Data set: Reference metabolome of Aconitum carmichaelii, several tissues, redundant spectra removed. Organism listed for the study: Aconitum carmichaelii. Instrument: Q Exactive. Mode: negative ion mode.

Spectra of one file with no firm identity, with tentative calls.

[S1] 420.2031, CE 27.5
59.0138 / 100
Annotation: Tentative composition C22H30NO7-. Confidence 0.52.
Fragment ions: 59.0138 C2H3O2-

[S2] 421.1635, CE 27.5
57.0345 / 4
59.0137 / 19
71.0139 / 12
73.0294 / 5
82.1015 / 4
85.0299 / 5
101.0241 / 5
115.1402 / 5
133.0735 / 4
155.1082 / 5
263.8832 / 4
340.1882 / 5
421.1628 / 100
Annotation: Low-mass fragments fit 155.1082 C9H15O2-, 101.0241 C4H5O3-, 85.0299 C4H5O2-, 73.0294 C3H5O2-, 71.0139 C3H3O2-, 59.0137 C2H3O2-, 57.0345 C3H5O-.

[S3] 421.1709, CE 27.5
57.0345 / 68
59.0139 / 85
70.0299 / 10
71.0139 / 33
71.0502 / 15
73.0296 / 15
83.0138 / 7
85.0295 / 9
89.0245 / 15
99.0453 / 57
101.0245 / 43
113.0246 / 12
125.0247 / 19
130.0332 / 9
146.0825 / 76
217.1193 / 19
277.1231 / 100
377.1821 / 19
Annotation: Tentative composition C18H29O11-. Confidence 0.63.
Fragment ions: 377.1821 C17H29O9- (CO2 lost) | 125.0247 C6H5O3- | 113.0246 C5H5O3- | 101.0245 C4H5O3- | 99.0453 C5H7O2- | 89.0245 C3H5O3- | 85.0295 C4H5O2- | 83.0138 C4H3O2- | 73.0296 C3H5O2- | 71.0502 C4H7O- | 71.0139 C3H3O2- | 59.0139 C2H3O2- | 57.0345 C3H5O-

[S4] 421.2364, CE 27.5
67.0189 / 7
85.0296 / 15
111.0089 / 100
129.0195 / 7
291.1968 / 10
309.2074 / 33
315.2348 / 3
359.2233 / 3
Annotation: Low-mass fragments fit 111.0089 C5H3O3-, 85.0296 C4H5O2-, 67.0189 C4H3O-.

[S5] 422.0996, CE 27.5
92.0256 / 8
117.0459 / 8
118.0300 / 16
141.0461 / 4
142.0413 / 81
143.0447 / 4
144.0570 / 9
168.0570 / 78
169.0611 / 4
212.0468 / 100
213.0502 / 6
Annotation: Low-mass fragments fit 168.0570 C10H6N3-, 144.0570 C8H6N3-, 117.0459 C7H5N2-, 92.0256 C4H2N3-. Formula candidates: C13H22N5O7P2-, score 0.11.

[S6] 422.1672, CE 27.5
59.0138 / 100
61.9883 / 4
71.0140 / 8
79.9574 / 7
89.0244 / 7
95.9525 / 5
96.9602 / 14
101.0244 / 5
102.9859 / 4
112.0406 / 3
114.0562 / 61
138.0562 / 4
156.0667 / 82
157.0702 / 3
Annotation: Formula candidates: C17H28NO11-, score 0.82. If C17H28NO11-: fragment formulas: 156.0667 C7H10NO3-, 138.0562 C7H8NO2-, 114.0562 C5H8NO2-, 101.0244 C4H5O3-, 89.0244 C3H5O3-, 71.0140 C3H3O2-, 59.0138 C2H3O2-.

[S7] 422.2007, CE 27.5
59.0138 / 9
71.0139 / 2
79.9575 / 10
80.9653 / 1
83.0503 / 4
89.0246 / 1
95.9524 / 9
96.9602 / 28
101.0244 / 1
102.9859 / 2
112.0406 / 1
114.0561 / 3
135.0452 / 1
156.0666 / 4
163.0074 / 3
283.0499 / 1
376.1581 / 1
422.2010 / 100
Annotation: Formula candidates: C22H32NO5S-, score 0.85. The first would be C22H33NO5S as [M-H]-. If C22H32NO5S-: main product ions: 376.1581 C20H26NO4S-, 163.0074 C5H7O4S-, 156.0666 C7H10NO3-, 114.0561 C5H8NO2-, 112.0406 C5H6NO2-, 102.9859 C3H3O2S-, 101.0244 C4H5O3-, 96.9602 HO4S-, 89.0246 C3H5O3-, 83.0503 C5H7O-, 80.9653 HO3S-, 71.0139 C3H3O2-, 59.0138 C2H3O2-.

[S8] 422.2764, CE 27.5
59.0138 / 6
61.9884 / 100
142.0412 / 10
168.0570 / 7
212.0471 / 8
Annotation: Low-mass fragments fit 168.0570 C10H6N3-, 59.0138 C2H3O2-. Formula candidates: C20H40NO8-, score 0.47; C21H36N5O4-, score 0.44.

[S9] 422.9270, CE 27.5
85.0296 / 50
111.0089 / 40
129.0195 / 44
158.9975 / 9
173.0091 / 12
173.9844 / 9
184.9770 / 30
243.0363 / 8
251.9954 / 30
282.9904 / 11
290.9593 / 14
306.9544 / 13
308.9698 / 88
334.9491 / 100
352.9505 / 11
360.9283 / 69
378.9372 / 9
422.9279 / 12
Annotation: Likely inorganic or metal-containing ion. Confidence 0.65.

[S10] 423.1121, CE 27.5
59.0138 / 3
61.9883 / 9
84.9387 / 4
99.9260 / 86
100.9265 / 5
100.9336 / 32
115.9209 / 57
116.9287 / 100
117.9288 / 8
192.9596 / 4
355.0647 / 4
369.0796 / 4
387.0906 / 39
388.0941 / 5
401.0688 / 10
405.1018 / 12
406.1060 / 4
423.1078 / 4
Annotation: Losses from the precursor: H2O to 405.1018, 2 H2O to 387.0906.

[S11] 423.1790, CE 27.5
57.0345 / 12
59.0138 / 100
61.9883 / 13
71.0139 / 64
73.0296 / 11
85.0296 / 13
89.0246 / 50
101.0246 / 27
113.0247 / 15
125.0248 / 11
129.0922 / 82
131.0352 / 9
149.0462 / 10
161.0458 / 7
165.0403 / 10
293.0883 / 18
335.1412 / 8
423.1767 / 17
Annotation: Formula candidates: C18H32O9P-, score 0.88. If C18H32O9P-: fragment formulas: 165.0403 C5H9O6-, 161.0458 C6H9O5-, 149.0462 C5H9O5-, 131.0352 C5H7O4-, 129.0922 C7H13O2-, 125.0248 C6H5O3-, 113.0247 C5H5O3-, 101.0246 C4H5O3-, 89.0246 C3H5O3-, 85.0296 C4H5O2-, 73.0296 C3H5O2-, 71.0139 C3H3O2-, 59.0138 C2H3O2-, 57.0345 C3H5O-.

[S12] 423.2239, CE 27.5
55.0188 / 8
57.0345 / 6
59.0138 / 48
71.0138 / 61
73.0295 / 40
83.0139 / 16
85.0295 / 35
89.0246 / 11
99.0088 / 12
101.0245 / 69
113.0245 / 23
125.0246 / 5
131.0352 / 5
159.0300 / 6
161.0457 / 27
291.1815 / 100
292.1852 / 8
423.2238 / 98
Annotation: [M-H]- of C19H36O10; a weak lead is CCCCCCCCOC1OC(COC2OCC(O)C(O)C2O)C(O)C(O)C1O or something close to it. Class: Fatty Acyls. Confidence 0.70.
Fragment ions: 423.2238 C19H35O10- (precursor) | 291.1815 C14H27O6- | 161.0457 C6H9O5- | 159.0300 C6H7O5- | 131.0352 C5H7O4- | 125.0246 C6H5O3- | 113.0245 C5H5O3- | 101.0245 C4H5O3- | 99.0088 C4H3O3- | 89.0246 C3H5O3- | 85.0295 C4H5O2- | 83.0139 C4H3O2- | 73.0295 C3H5O2- | 71.0138 C3H3O2- | 59.0138 C2H3O2- | 57.0345 C3H5O- | 55.0188 C3H3O-

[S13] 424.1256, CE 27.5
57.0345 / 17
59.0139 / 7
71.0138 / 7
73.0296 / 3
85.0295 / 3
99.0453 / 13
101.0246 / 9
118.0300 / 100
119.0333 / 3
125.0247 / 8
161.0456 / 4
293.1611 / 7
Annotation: Formula candidates: C19H22NO10-, score 0.72. The first would be C19H23NO10 as [M-H]-. If C19H22NO10-: peaks explained: 125.0247 C6H5O3-, 118.0300 C7H4NO-, 101.0246 C4H5O3-, 99.0453 C5H7O2-, 71.0138 C3H3O2-, 59.0139 C2H3O2-, 57.0345 C3H5O-.

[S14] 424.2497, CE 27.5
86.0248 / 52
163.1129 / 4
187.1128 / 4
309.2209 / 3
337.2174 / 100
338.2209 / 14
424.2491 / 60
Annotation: Tentative composition C26H34NO4-. Confidence 0.80.
Fragment ions: 424.2491 C26H34NO4- (precursor) | 337.2174 C23H29O2- (C3H5NO2 lost) | 163.1129 C11H15O- | 86.0248 C3H4NO2-

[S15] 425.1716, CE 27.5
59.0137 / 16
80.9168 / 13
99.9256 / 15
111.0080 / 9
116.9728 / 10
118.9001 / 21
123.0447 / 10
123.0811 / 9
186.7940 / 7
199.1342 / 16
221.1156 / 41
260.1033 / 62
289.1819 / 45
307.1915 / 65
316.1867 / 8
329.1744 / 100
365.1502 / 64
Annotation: Losses from the precursor: C2H4O2 to 365.1502. Low-mass fragments fit 59.0137 C2H3O2-.

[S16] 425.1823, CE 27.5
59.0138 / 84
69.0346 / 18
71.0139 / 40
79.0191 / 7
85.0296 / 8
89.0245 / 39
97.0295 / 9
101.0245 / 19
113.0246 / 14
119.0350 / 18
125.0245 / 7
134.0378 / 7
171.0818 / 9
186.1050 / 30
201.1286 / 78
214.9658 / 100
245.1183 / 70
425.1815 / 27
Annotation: C21H29O9-; most likely C21H30O9 as [M-H]-. No structure assigned. Class: Prenol lipids. Confidence 0.95.
Fragment ions: 425.1815 C21H29O9- (precursor) | 245.1183 C15H17O3- | 201.1286 C14H17O- | 186.1050 C13H14O-• | 171.0818 C12H11O- | 125.0245 C6H5O3- | 119.0350 C4H7O4- | 113.0246 C5H5O3- | 101.0245 C4H5O3- | 97.0295 C5H5O2- | 89.0245 C3H5O3- | 85.0296 C4H5O2- | 79.0191 C5H3O- | 71.0139 C3H3O2- | 69.0346 C4H5O- | 59.0138 C2H3O2-

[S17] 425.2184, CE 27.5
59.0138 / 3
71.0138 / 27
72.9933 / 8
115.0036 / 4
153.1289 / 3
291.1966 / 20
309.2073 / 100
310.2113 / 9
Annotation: C22H33O8-; most likely C22H34O8 as [M-H]-. No structure assigned. Confidence 0.86.
Fragment ions: 309.2073 C18H29O4- | 291.1966 C18H27O3- | 115.0036 C4H3O4- | 72.9933 C2HO3- | 71.0138 C3H3O2-

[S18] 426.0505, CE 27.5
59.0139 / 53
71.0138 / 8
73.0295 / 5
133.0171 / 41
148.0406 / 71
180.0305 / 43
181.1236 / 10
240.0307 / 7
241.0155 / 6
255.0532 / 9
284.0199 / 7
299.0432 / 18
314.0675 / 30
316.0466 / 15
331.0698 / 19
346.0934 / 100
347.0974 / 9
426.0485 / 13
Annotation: Losses from the precursor: SO3 to 346.0934. Low-mass fragments fit 73.0295 C3H5O2-, 71.0138 C3H3O2-, 59.0139 C2H3O2-.

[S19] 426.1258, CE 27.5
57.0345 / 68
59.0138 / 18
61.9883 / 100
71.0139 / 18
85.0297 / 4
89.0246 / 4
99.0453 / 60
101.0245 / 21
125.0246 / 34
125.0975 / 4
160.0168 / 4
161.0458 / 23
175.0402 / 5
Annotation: Formula candidates: C15H24NO13-, score 0.77. If C15H24NO13-: peaks explained: 175.0402 C10H7O3-, 161.0458 C6H9O5-, 125.0246 C6H5O3-, 101.0245 C4H5O3-, 99.0453 C5H7O2-, 89.0246 C3H5O3-, 71.0139 C3H3O2-, 59.0138 C2H3O2-, 57.0345 C3H5O-.

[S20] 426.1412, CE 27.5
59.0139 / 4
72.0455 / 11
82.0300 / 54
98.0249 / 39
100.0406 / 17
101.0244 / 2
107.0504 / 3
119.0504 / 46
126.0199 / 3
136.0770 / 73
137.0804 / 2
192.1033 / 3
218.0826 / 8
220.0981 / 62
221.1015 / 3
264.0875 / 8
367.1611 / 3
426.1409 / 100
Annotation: Formula candidates: C19H24NO10-, score 0.64; C20H28NO5S2-, score 0.12. The first would be C19H25NO10 as [M-H]-. If C19H24NO10-: fragments: 264.0875 C13H14NO5-, 220.0981 C12H14NO3-, 218.0826 C12H12NO3-, 192.1033 C11H14NO2-, 136.0770 C8H10NO-, 119.0504 C8H7O-, 100.0406 C4H6NO2-, 98.0249 C4H4NO2-, 82.0300 C4H4NO-, 72.0455 C3H6NO-, 59.0139 C2H3O2-.

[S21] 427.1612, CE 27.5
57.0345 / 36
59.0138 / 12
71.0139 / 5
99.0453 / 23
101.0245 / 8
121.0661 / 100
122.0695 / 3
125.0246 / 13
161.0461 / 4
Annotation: Formula candidates: C20H27O10-, score 0.87; C21H23N4O6-, score 0.09. The first would be C20H28O10 as [M-H]-. If C20H27O10-: main product ions: 125.0246 C6H5O3-, 121.0661 C8H9O-, 101.0245 C4H5O3-, 99.0453 C5H7O2-, 71.0139 C3H3O2-, 59.0138 C2H3O2-, 57.0345 C3H5O-.

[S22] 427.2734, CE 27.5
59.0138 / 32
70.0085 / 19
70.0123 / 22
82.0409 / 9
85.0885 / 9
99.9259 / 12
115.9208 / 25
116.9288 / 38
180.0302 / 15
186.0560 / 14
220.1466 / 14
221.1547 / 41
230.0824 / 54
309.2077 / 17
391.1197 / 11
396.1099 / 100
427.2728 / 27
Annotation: Low-mass fragments fit 82.0409 C3H4N3-, 59.0138 C2H3O2-.

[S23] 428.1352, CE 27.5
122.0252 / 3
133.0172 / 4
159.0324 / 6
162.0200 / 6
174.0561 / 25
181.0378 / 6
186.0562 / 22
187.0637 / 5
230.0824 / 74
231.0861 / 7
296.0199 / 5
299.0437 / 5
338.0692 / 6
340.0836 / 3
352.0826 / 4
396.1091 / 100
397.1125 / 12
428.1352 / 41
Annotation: Tentative composition C22H22NO8-. Confidence 0.75.
Fragment ions: 428.1352 C22H22NO8- (precursor) | 396.1091 C21H18NO7- (CH4O lost) | 230.0824 C13H12NO3- | 186.0562 C11H8NO2- | 174.0561 C10H8NO2-

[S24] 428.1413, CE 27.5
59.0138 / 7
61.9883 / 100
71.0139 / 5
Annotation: Formula candidates: C15H26NO13-, score 0.86; C16H30NO8S2-, score 0.11. If C15H26NO13-: fragments: 71.0139 C3H3O2-, 59.0138 C2H3O2-.

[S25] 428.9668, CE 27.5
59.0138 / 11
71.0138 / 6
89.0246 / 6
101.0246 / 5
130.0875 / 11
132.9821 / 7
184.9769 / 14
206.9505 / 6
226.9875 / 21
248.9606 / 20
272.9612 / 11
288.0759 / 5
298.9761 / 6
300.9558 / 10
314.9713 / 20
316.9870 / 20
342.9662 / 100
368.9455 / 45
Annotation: Likely inorganic or metal-containing ion. Confidence 0.65.
